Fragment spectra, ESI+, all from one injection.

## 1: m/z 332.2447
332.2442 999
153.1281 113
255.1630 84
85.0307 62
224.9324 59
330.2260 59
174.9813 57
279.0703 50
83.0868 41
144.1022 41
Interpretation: Ion formula probably C17H34NO5+. A better scan would help confirm this. RT 3.5 min.

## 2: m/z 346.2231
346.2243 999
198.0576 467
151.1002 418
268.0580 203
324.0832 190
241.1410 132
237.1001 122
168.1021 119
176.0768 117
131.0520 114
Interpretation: Unknown. RT 3.6 min.

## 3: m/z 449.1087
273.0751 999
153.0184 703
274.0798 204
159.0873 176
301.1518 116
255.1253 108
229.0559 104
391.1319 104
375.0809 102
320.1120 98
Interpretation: Composition C21H21O11+; not identified further. RT 3.7 min.

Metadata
Species: Homo sapiens
Mass spectrometer: maXis 4G
Study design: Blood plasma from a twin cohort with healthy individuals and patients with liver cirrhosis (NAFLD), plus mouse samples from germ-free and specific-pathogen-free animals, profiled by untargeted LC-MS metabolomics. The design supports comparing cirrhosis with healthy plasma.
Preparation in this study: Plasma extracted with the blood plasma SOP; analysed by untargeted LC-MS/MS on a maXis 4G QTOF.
Clinical group: healthy
Material: blood plasma
Study: Nobel twin study blood plasma
MassIVE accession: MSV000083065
